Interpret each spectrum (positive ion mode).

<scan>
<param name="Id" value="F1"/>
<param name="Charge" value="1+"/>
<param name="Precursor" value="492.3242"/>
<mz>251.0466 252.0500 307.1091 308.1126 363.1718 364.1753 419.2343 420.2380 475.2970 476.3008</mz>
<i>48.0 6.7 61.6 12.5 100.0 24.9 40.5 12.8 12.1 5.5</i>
<annotation>"C12H12O4P+" "" "C16H20O4P+" "" "C20H28O4P+" "" "C24H36O4P+ (loss of C4H11N)" "" "C28H44O4P+ (loss of NH3)" ""</annotation>
</scan>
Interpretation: [M+NH4]+ of C28H43O4P; best candidate, uncertain: bis(2,4-ditert-butylphenyl) hydrogen phosphate, CC(C)(C)c1ccc(OP(=O)(O)Oc2ccc(C(C)(C)C)cc2C(C)(C)C)c(C(C)(C)C)c1. Class: Organic phosphoric acids and derivatives. RT = 6.3 min.
Candidates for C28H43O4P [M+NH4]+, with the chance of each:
- bis(2,4-ditert-butylphenyl) hydrogen phosphate, CC(C)(C)c1ccc(OP(=O)(O)Oc2ccc(C(C)(C)C)cc2C(C)(C)C)c(C(C)(C)C)c1: 0.64
- bis(2,6-ditert-butylphenyl) hydrogen phosphate, CC(C)(C)c1cccc(C(C)(C)C)c1OP(=O)(O)Oc1c(C(C)(C)C)cccc1C(C)(C)C: 0.04
- bis(3,5-ditert-butylphenyl) hydrogen phosphate, CC(C)(C)c1cc(OP(=O)(O)Oc2cc(C(C)(C)C)cc(C(C)(C)C)c2)cc(C(C)(C)C)c1: 0.03
- none of these: 0.29

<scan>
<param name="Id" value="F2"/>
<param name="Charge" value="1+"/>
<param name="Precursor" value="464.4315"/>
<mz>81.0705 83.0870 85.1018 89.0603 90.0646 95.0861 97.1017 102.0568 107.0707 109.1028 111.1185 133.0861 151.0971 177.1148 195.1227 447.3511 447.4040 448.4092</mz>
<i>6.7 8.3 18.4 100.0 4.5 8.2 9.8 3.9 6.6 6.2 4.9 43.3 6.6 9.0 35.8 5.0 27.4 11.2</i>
<annotation>"C6H9+" "" "C6H13+" "" "" "C7H11+" "C7H13+" "" "C4H11O3+" "" "" "" "C6H15O4+" "" "C8H19O5+" "" "C26H55O5+ (loss of NH3)" ""</annotation>
</scan>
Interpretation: [M+NH4]+ of C26H54O5; a weak lead is 2-[2-[2-(2-octadecoxyethoxy)ethoxy]ethoxy]ethanol, CCCCCCCCCCCCCCCCCCOCCOCCOCCOCCO or something close to it. Class: Organooxygen compounds. RT = 6.3 min.
Candidates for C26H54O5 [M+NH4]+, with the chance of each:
- 2-[2-[2-(2-octadecoxyethoxy)ethoxy]ethoxy]ethanol, CCCCCCCCCCCCCCCCCCOCCOCCOCCOCCO: 0.68
- none of these: 0.32

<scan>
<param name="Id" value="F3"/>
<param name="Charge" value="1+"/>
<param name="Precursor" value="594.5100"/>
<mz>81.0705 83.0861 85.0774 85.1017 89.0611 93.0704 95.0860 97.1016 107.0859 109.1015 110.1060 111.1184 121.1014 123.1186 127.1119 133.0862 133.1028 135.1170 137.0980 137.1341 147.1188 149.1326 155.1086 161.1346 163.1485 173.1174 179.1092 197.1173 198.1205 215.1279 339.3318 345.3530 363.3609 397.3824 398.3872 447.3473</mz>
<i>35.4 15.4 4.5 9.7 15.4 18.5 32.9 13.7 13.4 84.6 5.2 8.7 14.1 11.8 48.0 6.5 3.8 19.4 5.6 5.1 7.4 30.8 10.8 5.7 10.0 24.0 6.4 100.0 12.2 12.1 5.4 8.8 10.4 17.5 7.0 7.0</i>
<annotation>"C6H9+" "C6H11+" "" "C6H13+" "" "C7H9+" "C7H11+" "C7H13+" "C8H11+" "C8H13+" "" "" "" "" "C8H15O+" "" "" "C10H15+" "" "" "" "C11H17+" "" "" "C12H19+" "C9H17O3+" "" "C11H17O3+" "" "C11H19O4+" "" "C25H45+" "" "" "" ""</annotation>
</scan>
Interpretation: Likely formula C36H64O5 ([M+NH4]+, ion C36H68NO5+). This scan alone may not settle the call. RT = 6.3 min

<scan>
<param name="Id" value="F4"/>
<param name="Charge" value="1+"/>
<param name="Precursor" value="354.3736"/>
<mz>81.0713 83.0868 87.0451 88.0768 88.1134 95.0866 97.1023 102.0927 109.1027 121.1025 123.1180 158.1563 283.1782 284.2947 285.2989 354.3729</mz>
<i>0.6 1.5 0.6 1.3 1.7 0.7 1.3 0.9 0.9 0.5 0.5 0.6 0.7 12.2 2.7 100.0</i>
<annotation>"" "C6H11+" "" "C4H10NO+" "" "C7H11+" "C7H13+" "" "" "" "" "" "" "C18H38NO+ (loss of C5H10)" "" "precursor"</annotation>
</scan>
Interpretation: [M+H]+ of C23H47NO; probably amylamine-C18:0, CCCCCCCCCCCCCCCCCC(=O)NCCCCC or a near isomer. Class: Fatty Acyls. RT = 6.4 min.
Candidates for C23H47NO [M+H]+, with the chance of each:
- amylamine-C18:0, CCCCCCCCCCCCCCCCCC(=O)NCCCCC: 0.05
- CCCCCCCCCCCCCCCCCC(=O)NCC(C)CC (in silico): 0.05
- N-(3-methylbutyl)octadecanamide, CCCCCCCCCCCCCCCCCC(=O)NCCC(C)C: 0.04
- none of these: 0.86

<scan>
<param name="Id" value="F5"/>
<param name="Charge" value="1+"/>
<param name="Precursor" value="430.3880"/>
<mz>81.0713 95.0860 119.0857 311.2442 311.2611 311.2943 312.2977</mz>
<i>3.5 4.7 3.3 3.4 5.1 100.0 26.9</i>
<annotation>"" "C7H11+" "" "" "" "C20H39O2+" ""</annotation>
</scan>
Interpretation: [M]+ of C25H52NO4; a weak lead is bis(2-hydroxyethyl)-methyl-(2-octadecanoyloxyethyl)azanium, CCCCCCCCCCCCCCCCCC(=O)OCC[N+](C)(CCO)CCO or something close to it. RT = 6.4 min.
Candidates, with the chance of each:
- bis(2-hydroxyethyl)-methyl-(2-octadecanoyloxyethyl)azanium, CCCCCCCCCCCCCCCCCC(=O)OCC[N+](C)(CCO)CCO as [M]+: 0.60
- 2-(2-prop-2-enoxyethoxy)ethyl octadecanoate, C=CCOCCOCCOC(=O)CCCCCCCCCCCCCCCCC as [M+NH4]+: 0.04
- 2-[2-[2-(methylamino)ethoxy]ethoxy]ethyl octadecanoate, CCCCCCCCCCCCCCCCCC(=O)OCCOCCOCCNC as [M+H]+: 0.03
- none of these: 0.33

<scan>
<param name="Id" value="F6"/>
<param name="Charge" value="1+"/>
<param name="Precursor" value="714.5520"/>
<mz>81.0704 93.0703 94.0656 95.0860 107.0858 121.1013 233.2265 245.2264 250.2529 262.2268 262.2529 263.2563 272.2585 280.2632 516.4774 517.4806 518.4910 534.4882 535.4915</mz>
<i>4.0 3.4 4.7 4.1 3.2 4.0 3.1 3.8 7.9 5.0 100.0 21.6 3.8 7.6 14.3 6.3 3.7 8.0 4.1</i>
<annotation>"C6H9+" "" "C6H8N+" "C7H11+" "" "" "" "" "C17H32N+" "" "C18H32N+" "" "" "C18H34NO+" "C34H62NO2+" "" "" "C34H64NO3+" "C38H63O+"</annotation>
</scan>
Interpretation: Tentatively the lipid HexCer 34:2;O3 (C40H75NO9, [M+H]+). RT = 6.4 min

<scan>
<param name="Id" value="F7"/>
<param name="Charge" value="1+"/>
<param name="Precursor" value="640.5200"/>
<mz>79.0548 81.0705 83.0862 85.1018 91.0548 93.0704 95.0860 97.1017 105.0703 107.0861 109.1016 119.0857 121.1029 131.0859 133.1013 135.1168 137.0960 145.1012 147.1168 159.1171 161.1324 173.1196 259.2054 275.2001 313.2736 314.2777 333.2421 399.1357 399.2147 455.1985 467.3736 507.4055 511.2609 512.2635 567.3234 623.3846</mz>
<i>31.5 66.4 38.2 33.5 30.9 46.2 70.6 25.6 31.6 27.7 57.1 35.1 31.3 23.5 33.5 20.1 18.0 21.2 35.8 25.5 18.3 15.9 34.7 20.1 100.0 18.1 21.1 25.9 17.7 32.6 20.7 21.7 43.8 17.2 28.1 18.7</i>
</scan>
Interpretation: By mass alone: 161.1324 C12H17+, 159.1171 C12H15+, 147.1168 C11H15+, 145.1012 C11H13+, 135.1168 C10H15+, 133.1013 C10H13+, 131.0859 C10H11+, 119.0857 C9H11+, 109.1016 C8H13+, 107.0861 C8H11+, 105.0703 C8H9+, 97.1017 C7H13+, 95.0860 C7H11+, 93.0704 C7H9+, 91.0548 C7H7+, 85.1018 C6H13+, 83.0862 C6H11+, 81.0705 C6H9+, 79.0548 C6H7+. No formula scored well. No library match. RT = 6.4 min

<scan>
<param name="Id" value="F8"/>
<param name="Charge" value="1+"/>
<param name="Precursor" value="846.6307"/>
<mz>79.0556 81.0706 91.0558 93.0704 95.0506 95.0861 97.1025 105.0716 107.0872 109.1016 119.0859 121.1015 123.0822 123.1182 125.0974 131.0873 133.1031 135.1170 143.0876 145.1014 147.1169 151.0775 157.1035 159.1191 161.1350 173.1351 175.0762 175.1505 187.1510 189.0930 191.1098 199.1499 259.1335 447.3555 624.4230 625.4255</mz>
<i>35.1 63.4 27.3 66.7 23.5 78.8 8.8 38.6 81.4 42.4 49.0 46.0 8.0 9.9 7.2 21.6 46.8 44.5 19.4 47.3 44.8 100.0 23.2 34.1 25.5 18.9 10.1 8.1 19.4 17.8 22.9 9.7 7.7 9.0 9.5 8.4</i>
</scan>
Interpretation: By mass alone: 147.1169 C11H15+, 145.1014 C11H13+, 135.1170 C10H15+, 119.0859 C9H11+, 109.1016 C8H13+, 95.0861 C7H11+, 93.0704 C7H9+, 81.0706 C6H9+. No formula scored well. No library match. RT = 6.4 min

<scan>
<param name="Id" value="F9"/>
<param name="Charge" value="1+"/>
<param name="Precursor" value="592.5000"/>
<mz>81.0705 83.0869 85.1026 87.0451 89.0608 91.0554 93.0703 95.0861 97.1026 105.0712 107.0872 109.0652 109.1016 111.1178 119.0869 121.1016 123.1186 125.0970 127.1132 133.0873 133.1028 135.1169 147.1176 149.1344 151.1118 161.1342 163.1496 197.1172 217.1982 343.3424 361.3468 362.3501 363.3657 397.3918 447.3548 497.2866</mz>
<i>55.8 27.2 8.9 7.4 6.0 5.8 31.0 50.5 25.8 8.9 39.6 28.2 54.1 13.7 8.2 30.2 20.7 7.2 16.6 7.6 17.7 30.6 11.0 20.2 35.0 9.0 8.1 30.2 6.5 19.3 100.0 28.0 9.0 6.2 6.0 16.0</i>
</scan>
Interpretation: By mass alone: 147.1176 C11H15+, 135.1169 C10H15+, 125.0970 C8H13O+, 111.1178 C8H15+, 109.1016 C8H13+, 109.0652 C7H9O+, 95.0861 C7H11+, 93.0703 C7H9+, 91.0554 C7H7+, 89.0608 C4H9O2+, 87.0451 C4H7O2+, 81.0705 C6H9+. No formula scored well. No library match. RT = 6.4 min

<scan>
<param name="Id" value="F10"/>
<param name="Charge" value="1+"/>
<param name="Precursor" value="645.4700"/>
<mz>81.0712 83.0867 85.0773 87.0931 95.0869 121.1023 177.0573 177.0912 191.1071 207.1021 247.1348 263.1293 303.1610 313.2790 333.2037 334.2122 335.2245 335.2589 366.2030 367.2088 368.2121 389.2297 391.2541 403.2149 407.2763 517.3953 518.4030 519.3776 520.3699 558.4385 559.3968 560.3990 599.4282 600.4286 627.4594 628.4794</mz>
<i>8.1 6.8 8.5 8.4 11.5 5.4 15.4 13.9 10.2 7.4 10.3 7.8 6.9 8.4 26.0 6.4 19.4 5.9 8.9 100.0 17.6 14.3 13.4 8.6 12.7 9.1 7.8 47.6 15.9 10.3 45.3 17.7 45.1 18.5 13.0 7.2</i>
<annotation>"" "C6H11+" "" "" "" "" "" "C11H13O2+" "C12H15O2+" "C12H15O3+" "C15H19O3+" "C15H19O4+" "C18H23O4+" "" "C18H30NaO4+" "" "C20H31O4+" "C21H35O3+" "" "C18H32NaO6+" "" "C21H34NaO5+" "" "" "C22H40NaO5+" "" "" "" "" "" "C32H56NaO6+ (loss of C5H10O)" "" "C35H60NaO6+ (loss of C2H6O)" "" "C37H64NaO6+ (loss of H2O)" ""</annotation>
</scan>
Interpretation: Best ion formula, uncertain: C37H66NaO7+. RT = 6.4 min.
Candidates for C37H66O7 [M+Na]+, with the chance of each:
- Bullatacin, CCCCCCCCCCC(O)C1CCC(C2CCC(C(O)CCCCCCCCCCC(O)CC3=CC(C)OC3=O)O2)O1: 0.10
- none of these: 0.90

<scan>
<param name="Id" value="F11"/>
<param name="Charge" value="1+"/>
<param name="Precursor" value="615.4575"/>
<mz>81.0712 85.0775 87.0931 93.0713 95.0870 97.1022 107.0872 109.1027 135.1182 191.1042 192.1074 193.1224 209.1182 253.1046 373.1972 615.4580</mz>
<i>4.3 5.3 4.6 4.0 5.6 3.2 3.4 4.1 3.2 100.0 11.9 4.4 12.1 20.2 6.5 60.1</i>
<annotation>"" "" "" "" "" "" "" "" "" "C10H16NaO2+" "" "C12H17O2+" "C12H17O3+" "C11H18NaO5+" "" "precursor"</annotation>
</scan>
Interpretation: Best ion formula, uncertain: C36H64NaO6+. RT = 6.4 min

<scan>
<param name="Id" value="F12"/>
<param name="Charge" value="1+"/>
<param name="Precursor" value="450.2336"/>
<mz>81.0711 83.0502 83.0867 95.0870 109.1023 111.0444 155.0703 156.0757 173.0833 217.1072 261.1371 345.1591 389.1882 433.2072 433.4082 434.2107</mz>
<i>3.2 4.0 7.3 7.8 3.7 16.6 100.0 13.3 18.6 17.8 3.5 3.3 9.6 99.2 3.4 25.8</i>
<annotation>"" "C5H7O+" "C6H11+" "" "" "C6H7O2+" "C8H11O3+" "" "C11H11NO+•" "C10H17O5+" "" "" "" "C20H33O10+ (loss of NH3)" "" ""</annotation>
</scan>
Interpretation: [M+NH4]+ of C20H32O10, probably 1,4,7,14,17,20-hexaoxacyclohexacosane-8,13,21,26-tetrone, O=C1CCCCC(=O)OCCOCCOC(=O)CCCCC(=O)OCCOCCO1. Class: Carboxylic acids and derivatives. RT = 6.4 min.
Candidates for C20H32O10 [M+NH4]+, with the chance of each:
- 1,4,7,14,17,20-hexaoxacyclohexacosane-8,13,21,26-tetrone, O=C1CCCCC(=O)OCCOCCOC(=O)CCCCC(=O)OCCOCCO1: 0.72
- none of these: 0.28

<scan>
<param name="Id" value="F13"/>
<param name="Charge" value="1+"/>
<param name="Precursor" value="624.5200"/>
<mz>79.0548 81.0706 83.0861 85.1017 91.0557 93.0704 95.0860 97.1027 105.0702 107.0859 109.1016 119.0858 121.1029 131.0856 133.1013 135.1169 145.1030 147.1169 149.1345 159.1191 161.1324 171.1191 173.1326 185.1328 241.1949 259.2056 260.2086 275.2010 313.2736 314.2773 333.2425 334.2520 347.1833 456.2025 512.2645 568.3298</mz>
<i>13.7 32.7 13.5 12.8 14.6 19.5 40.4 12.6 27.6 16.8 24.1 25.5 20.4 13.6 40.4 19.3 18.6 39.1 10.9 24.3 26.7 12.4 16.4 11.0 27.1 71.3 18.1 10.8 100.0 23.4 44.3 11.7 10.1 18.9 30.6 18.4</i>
<annotation>"C6H7+" "C6H9+" "C6H11+" "C6H13+" "" "C7H9+" "C7H11+" "" "C8H9+" "C8H11+" "C8H13+" "C9H11+" "" "C10H11+" "C10H13+" "C10H15+" "" "C11H15+" "" "" "C12H17+" "" "C13H17+" "C14H17+" "C18H25+" "C18H27O+" "" "C18H27O2+" "C19H37O3+" "" "C21H33O3+" "C21H34O3+•" "" "" "" ""</annotation>
</scan>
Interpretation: Best ion formula, uncertain: C37H70NO6+. RT = 6.5 min

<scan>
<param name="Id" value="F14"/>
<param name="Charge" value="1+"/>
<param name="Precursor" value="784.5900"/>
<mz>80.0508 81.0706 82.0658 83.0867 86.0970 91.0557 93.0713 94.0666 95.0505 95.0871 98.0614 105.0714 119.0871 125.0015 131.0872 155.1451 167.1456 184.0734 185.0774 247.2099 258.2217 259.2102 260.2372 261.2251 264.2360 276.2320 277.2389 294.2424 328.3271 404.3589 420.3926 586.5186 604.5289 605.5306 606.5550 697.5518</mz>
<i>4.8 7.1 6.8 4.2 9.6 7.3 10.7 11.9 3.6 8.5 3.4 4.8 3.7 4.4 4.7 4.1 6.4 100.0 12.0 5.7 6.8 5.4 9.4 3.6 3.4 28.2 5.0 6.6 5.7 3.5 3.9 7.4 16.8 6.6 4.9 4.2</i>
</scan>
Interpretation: Neutral losses: C6H12O6 to 604.5289. By mass alone: 86.0970 C5H12N+, 82.0658 C5H8N+, 81.0706 C6H9+. No formula scored well. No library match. RT = 6.6 min

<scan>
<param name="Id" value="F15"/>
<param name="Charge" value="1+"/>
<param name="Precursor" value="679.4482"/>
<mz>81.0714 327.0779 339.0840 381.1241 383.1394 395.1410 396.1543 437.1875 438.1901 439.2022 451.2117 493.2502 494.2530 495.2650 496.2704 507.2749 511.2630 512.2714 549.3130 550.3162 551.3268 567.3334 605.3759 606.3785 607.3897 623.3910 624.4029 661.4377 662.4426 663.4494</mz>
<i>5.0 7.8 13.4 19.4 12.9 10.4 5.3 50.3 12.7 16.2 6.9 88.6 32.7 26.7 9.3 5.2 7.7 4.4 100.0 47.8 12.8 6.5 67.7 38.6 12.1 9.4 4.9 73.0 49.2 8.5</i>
<annotation>"" "C18H16O4P+" "" "C22H22O4P+" "" "C23H24O4P+" "" "C26H30O4P+" "" "C26H32O4P+" "" "C30H38O4P+" "" "C30H40O4P+" "" "" "C30H40O5P+" "" "C34H46O4P+" "" "" "" "C38H54O4P+ (loss of C4H10O)" "" "C38H56O4P+ (loss of C4H8O)" "C38H56O5P+ (loss of C4H8)" "" "C42H62O4P+ (loss of H2O)" "" ""</annotation>
</scan>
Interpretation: Likely formula C42H63O5P ([M+H]+, ion C42H64O5P+). Class: Organic phosphoric acids and derivatives. This scan alone may not settle the call. RT = 6.6 min

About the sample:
Organism: Zea mays
Instrument: Q-Exactive
Study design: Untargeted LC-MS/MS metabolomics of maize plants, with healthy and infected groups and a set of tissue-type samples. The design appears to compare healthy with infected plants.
Method: Q-Exactive LC-MS/MS
Health: healthy
Title: 3D-Maize I
Accession: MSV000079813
